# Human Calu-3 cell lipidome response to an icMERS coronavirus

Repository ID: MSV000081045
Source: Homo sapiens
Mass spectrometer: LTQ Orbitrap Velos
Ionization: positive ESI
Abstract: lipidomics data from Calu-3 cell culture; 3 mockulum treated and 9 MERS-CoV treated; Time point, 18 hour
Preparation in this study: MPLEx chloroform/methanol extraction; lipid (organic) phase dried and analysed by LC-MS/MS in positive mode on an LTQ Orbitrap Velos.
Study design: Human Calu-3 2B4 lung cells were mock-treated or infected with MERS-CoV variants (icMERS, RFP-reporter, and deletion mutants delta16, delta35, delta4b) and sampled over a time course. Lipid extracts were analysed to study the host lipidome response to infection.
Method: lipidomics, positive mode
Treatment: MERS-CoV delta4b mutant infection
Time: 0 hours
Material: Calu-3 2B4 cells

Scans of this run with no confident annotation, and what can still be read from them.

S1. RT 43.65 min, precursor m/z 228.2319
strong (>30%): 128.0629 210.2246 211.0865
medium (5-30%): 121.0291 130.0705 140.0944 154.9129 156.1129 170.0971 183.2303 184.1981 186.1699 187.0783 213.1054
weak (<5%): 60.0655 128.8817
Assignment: The ion is C14H30NO+. This scan alone may not settle the call. Much of the strong signal is not assigned to this ion.

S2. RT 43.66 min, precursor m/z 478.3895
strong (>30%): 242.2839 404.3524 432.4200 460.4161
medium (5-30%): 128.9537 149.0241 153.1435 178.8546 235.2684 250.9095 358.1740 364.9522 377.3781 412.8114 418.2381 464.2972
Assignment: Best ion formula, uncertain: C29H52NO4+. This scan alone may not settle the call. (p = 0.80).
Fragment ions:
  404.3524 = C26H46NO2+
  377.3781 = C26H49O+
  242.2839 = C16H36N+
  149.0241 = C8H5O3+

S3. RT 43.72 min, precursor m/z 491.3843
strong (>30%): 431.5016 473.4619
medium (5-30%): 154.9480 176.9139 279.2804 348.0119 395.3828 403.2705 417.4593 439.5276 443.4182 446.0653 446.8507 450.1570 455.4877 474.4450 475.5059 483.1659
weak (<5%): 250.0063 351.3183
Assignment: Best ion formula, uncertain: C29H51N2O4+. This scan alone may not settle the call. Much of the strong signal is not assigned to this ion.

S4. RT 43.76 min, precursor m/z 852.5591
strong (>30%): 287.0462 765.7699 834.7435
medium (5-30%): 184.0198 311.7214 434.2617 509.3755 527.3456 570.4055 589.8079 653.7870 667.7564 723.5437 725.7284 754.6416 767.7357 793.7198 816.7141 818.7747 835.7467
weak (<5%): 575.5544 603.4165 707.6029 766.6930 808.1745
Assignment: Best ion formula, uncertain: C43H83NO13P+. Another ion of the same compound would help confirm this. Much of the strong signal is not assigned to this ion.

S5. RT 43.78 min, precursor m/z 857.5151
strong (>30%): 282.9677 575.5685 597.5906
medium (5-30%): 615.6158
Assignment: Best ion formula, uncertain: C43H79NaO13P+. This scan alone may not settle the call.

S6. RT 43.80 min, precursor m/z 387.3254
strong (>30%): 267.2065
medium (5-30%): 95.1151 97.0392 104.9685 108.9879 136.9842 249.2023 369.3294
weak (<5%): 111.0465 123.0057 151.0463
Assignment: The ion is C26H43O2+. This scan alone may not settle the call. Much of the strong signal is not assigned to this ion.

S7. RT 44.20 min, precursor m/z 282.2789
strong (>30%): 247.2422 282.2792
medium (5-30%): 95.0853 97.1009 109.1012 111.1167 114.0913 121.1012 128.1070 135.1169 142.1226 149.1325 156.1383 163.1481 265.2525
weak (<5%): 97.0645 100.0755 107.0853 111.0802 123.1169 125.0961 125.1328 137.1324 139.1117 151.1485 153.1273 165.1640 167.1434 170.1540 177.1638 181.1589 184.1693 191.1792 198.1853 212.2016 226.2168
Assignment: Tentatively the lipid FA 18:1 amide (C18H35NO, [M+H]+). (p = 0.61).
Fragment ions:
  282.2792 = C18H36NO+ precursor
  265.2525 = C18H33O+
  247.2422 = C18H31+
  226.2168 = C14H28NO+
  212.2016 = C13H26NO+
  198.1853 = C12H24NO+
  184.1693 = C11H22NO+
  181.1589 = C12H21O+
  170.1540 = C10H20NO+
  167.1434 = C11H19O+
  165.1640 = C12H21+
  156.1383 = C9H18NO+
  153.1273 = C10H17O+
  151.1485 = C11H19+
  149.1325 = C11H17+
  142.1226 = C8H16NO+
  139.1117 = C9H15O+
  137.1324 = C10H17+
  135.1169 = C10H15+
  128.1070 = C7H14NO+
  125.1328 = C9H17+
  125.0961 = C8H13O+
  123.1169 = C9H15+
  121.1012 = C9H13+
  114.0913 = C6H12NO+
  111.1167 = C8H15+
  111.0802 = C7H11O+
  109.1012 = C8H13+
  107.0853 = C8H11+
  100.0755 = C5H10NO+
  97.1009 = C7H13+
  97.0645 = C6H9O+
  95.0853 = C7H11+

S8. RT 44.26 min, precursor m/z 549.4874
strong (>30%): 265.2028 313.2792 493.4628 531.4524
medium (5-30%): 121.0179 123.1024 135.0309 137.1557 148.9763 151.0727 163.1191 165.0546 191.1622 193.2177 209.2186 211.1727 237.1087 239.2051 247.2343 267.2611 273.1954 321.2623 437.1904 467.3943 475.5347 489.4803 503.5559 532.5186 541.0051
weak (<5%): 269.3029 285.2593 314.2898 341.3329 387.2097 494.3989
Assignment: The ion is C35H65O4+. This scan alone may not settle the call. Much of the strong signal is not assigned to this ion.

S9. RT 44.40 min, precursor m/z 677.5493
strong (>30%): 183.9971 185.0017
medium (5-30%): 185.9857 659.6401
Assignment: Reads as inorganic or metal-containing ion. This scan alone may not settle the call. (p = 0.78)

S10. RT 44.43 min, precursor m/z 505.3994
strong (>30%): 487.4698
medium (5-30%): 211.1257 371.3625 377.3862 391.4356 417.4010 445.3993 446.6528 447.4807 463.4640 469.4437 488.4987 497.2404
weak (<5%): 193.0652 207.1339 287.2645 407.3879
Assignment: Best ion formula, uncertain: C30H53N2O4+. This scan alone may not settle the call. Much of the strong signal is not assigned to this ion.

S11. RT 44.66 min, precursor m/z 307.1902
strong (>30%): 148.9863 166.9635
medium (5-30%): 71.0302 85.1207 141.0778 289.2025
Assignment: The ion is C18H27O4+. This scan alone may not settle the call. Much of the strong signal is not assigned to this ion.

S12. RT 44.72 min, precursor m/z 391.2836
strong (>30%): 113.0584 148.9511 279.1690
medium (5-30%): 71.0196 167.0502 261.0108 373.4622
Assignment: Best ion formula, uncertain: C24H39O4+. This scan alone may not settle the call. Much of the strong signal is not assigned to this ion.

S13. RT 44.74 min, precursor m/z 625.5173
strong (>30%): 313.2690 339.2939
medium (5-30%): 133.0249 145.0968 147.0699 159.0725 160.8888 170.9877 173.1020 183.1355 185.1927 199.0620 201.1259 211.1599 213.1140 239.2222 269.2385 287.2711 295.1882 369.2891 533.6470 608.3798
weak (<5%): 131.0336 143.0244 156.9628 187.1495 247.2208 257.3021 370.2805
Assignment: Best ion formula, uncertain: C41H69O4+. This scan alone may not settle the call. Much of the strong signal is not assigned to this ion.

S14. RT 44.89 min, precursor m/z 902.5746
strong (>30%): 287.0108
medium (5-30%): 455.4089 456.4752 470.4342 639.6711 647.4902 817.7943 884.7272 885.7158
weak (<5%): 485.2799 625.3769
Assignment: Best ion formula, uncertain: C47H85NO13P+. (p = 0.55).
Fragment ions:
  647.4902 = C39H67O7+
  485.2799 = C29H42O4P+
  470.4342 = C32H56NO+
  455.4089 = C28H55O4+
  287.0108 = C14H8O5P+

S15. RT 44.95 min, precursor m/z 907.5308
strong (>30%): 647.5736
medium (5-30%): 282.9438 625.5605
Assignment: C47H81NaO13P+; most likely C47H81O13P as [M+Na]+. No structure assigned. Class: Glycerophospholipids. This scan alone may not settle the call. (p = 0.91)

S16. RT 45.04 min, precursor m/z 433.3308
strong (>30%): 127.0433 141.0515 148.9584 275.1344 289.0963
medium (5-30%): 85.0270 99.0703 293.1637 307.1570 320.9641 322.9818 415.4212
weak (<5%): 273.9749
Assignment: Best ion formula, uncertain: C27H45O4+. This scan alone may not settle the call. Much of the strong signal is not assigned to this ion.
